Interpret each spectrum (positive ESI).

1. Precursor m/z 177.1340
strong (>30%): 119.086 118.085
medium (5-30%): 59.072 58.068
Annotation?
Ion formula probably C6H17N4O2+. This spectrum alone may not be enough to confirm it. RT = 263 s.
Peak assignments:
  118.085 C5H12NO2+
Chance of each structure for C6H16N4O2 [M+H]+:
  NC(N)=NCCNCC(O)CO (in silico), p=0.11
  2-[(4S)-4-amino-5,5-dihydroxypentyl]guanidine, NC(N)=NCCCC(N)C(O)O, p=0.04
  something else, p=0.85

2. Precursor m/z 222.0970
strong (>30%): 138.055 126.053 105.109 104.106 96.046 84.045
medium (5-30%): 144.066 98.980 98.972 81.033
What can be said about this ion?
Tentatively N-acetylglucosamine, CC(=O)NC1C(O)OC(CO)C(O)C1O or a related isomer (C8H15NO6, [M+H]+). RT = 264 s.
Peak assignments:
  144.066 C6H10NO3+
  138.055 C7H8NO2+
  126.053 C6H8NO2+
  104.106 C5H14NO+
  96.046 C5H6NO+
  84.045 C4H6NO+
  81.033 C5H5O+
Chance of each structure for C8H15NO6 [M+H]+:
  N-acetylglucosamine, CC(=O)NC1C(O)OC(CO)C(O)C1O, p=0.18
  something else, p=0.82

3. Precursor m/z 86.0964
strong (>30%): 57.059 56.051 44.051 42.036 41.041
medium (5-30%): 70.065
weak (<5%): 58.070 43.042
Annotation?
Ion formula probably C5H12N+. Possibly formed in the source. Much of the strong signal is not assigned to this ion. RT = 264 s

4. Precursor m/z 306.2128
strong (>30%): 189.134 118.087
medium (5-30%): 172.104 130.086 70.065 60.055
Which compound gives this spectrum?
Small ions: 118.087 C5H12NO2+, 70.065 C4H8N+. RT = 265 s

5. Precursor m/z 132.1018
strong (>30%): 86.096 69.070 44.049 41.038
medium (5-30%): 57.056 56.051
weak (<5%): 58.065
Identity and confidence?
Tentatively Leucine, CC(C)CC(N)C(=O)O or a related isomer (C6H13NO2, [M+H]+). RT = 266 s.
Peak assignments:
  86.096 C5H12N+
  69.070 C5H9+
  58.065 C3H8N+
  44.049 C2H6N+
  41.038 C3H5+
Chance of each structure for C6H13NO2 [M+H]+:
  Leucine, CC(C)CC(N)C(=O)O, p=0.62
  Isoleucine, CCC(C)C(N)C(=O)O, p=0.13
  something else, p=0.25

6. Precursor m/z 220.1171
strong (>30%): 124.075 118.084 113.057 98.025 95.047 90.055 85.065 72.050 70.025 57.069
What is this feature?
Likely pantothenic acid, CC(C)(CO)C(O)C(=O)NCCC(=O)O or a close isomer (C9H17NO5, [M+H]+). RT = 266 s.
Peak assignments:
  124.075 C7H10NO+
  98.025 C4H4NO2+
  90.055 C3H8NO2+
  85.065 C5H9O+
  57.069 C4H9+
Chance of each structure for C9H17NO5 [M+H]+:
  pantothenic acid, CC(C)(CO)C(O)C(=O)NCCC(=O)O, p=0.33
  something else, p=0.67

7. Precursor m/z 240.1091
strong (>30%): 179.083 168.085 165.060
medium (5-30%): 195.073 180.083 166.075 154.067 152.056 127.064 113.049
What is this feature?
Tentatively Dihydrobiopterin, CC(O)C(O)C1=Nc2c([nH]c(N)nc2=O)NC1 (C9H13N5O3, [M+H]+). Much of the strong signal is not assigned to this ion. RT = 266 s

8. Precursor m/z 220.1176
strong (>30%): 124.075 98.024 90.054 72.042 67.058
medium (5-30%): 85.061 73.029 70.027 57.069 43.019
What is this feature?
Composition C9H18NO5+; not identified further. This scan alone may not settle the call. RT = 267 s

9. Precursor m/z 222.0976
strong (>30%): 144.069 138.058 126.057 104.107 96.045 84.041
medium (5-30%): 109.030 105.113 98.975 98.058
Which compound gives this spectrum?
Composition C8H16NO6+; not identified further. This scan alone may not settle the call. Much of the strong signal is not assigned to this ion. RT = 267 s

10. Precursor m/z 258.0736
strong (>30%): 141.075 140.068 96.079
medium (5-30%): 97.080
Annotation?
Candidate ion formulas, none certain: C12H13NNaO4+ (82% of fragment height). The spectrum may be mixed. RT = 267 s

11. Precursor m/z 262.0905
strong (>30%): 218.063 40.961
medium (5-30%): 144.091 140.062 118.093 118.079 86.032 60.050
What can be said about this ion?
Ion formula probably C9H13N5NaO3+. Another ion of the same compound would help confirm this. Much of the strong signal is not assigned to this ion. The spectrum may be mixed. RT = 267 s

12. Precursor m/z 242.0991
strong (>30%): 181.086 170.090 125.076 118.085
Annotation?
Tentatively pantothenic acid, CC(C)(CO)C(O)C(=O)NCCC(=O)O (C9H17NO5, [M+Na]+). This scan alone may not settle the call. RT = 267 s.
Peak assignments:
  118.085 C5H12NO2+
Chance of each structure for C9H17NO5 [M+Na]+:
  pantothenic acid, CC(C)(CO)C(O)C(=O)NCCC(=O)O, p=0.59
  something else, p=0.41

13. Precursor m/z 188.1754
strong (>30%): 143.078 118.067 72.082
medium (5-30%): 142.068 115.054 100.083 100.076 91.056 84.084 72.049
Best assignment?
Ion formula probably C9H22N3O+. This scan alone may not settle the call. Much of the strong signal is not assigned to this ion. The spectrum may be mixed. RT = 268 s

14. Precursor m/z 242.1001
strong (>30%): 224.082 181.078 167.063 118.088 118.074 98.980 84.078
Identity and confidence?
Ion formula probably C9H17NNaO5+. This scan alone may not settle the call. Much of the strong signal is not assigned to this ion. RT = 268 s

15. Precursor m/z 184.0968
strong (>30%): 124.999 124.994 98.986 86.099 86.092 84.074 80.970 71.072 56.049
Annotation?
Ion formula probably C9H14NO3+. Another ion of the same compound would help confirm this. Much of the strong signal is not assigned to this ion. The spectrum may be mixed. RT = 268 s

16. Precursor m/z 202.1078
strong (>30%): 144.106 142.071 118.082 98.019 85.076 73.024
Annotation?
Composition C9H16NO4+; not identified further. Another ion of the same compound would help confirm this. Much of the strong signal is not assigned to this ion. RT = 269 s

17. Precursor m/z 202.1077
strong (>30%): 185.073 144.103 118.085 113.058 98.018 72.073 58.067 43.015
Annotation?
Composition C9H16NO4+; not identified further. Another ion of the same compound would help confirm this. Much of the strong signal is not assigned to this ion. RT = 269 s

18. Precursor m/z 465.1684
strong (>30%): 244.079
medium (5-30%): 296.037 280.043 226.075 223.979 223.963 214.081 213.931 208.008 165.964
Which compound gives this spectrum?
Ion formula probably C16H30N2NaO12+. Another ion of the same compound would help confirm this. The spectrum may be mixed. RT = 269 s.
Peak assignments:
  244.079 C8H15NNaO6+
  223.963 C2H3NNaO10+

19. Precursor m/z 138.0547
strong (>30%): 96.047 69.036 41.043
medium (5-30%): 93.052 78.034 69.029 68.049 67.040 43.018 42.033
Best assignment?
Composition C7H8NO2+; not identified further. This scan alone may not settle the call. Much of the strong signal is not assigned to this ion. RT = 270 s

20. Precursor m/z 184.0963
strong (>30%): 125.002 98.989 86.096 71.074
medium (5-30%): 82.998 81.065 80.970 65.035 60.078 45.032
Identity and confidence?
Composition C9H14NO3+; not identified further. Another ion of the same compound would help confirm this. Much of the strong signal is not assigned to this ion. RT = 270 s

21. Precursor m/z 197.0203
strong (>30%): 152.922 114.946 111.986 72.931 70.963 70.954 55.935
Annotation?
Likely inorganic or metal-containing ion. RT = 271 s

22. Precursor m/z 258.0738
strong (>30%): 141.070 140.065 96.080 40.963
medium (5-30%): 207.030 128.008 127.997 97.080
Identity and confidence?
Composition C9H17KNO5+; not identified further. Another ion of the same compound would help confirm this. Much of the strong signal is not assigned to this ion. RT = 271 s

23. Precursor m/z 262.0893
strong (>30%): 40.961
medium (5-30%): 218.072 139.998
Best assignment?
Ion formula probably C9H13N5NaO3+. Another ion of the same compound would help confirm this. Much of the strong signal is not assigned to this ion. The spectrum may be mixed. RT = 271 s

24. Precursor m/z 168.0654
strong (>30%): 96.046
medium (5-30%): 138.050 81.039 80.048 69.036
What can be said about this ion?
Composition C8H10NO3+; not identified further. This scan alone may not settle the call. RT = 271 s.
Peak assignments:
  96.046 C5H6NO+
  80.048 C5H6N+

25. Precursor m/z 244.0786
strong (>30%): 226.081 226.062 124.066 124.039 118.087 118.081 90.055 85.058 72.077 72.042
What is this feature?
Composition C8H15NNaO6+; not identified further. Another ion of the same compound would help confirm this. Much of the strong signal is not assigned to this ion. RT = 271 s

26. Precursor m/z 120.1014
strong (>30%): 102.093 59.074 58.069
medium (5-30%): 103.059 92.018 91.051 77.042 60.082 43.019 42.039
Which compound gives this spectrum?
Composition C5H14NO2+; not identified further. This scan alone may not settle the call. Much of the strong signal is not assigned to this ion. The spectrum may be mixed. RT = 272 s

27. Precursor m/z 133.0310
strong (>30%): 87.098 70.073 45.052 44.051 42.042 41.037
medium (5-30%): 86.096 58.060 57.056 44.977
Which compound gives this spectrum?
Small ions: 41.037 C3H5+. RT = 272 s

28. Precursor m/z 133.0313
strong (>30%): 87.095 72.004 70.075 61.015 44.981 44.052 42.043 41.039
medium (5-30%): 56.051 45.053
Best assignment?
Small ions: 41.039 C3H5+. RT = 272 s

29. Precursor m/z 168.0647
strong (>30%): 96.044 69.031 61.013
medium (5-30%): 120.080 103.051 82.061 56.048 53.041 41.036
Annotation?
Ion formula probably C8H10NO3+. Much of the strong signal is not assigned to this ion. RT = 272 s

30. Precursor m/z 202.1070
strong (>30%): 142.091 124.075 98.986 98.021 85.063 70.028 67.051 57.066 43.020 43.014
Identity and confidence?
Tentatively pantothenic acid, CC(C)(CO)C(O)C(=O)NCCC(=O)O or a related isomer (C9H17NO5, [M+H-H2O]+). Much of the strong signal is not assigned to this ion. RT = 273 s

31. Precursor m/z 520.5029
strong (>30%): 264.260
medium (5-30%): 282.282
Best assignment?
Composition C34H66NO2+; not identified further. This scan alone may not settle the call. Much of the strong signal is not assigned to this ion. RT = 273 s

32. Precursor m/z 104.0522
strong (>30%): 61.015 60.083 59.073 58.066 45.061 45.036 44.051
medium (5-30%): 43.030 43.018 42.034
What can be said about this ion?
Composition C4H10NS+; not identified further. This scan alone may not settle the call. Much of the strong signal is not assigned to this ion. RT = 274 s

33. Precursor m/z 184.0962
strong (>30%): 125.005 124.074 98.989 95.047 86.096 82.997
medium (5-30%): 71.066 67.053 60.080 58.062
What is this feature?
Composition C9H14NO3+; not identified further. Another ion of the same compound would help confirm this. Much of the strong signal is not assigned to this ion. RT = 274 s

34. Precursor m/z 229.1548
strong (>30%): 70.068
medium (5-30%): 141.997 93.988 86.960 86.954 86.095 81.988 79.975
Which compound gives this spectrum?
Ion formula probably C11H21N2O3+. This scan alone may not settle the call. Much of the strong signal is not assigned to this ion. RT = 274 s

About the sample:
Species: Homo sapiens
MS platform: ABI Sciex 6600 TripleTOF
Sample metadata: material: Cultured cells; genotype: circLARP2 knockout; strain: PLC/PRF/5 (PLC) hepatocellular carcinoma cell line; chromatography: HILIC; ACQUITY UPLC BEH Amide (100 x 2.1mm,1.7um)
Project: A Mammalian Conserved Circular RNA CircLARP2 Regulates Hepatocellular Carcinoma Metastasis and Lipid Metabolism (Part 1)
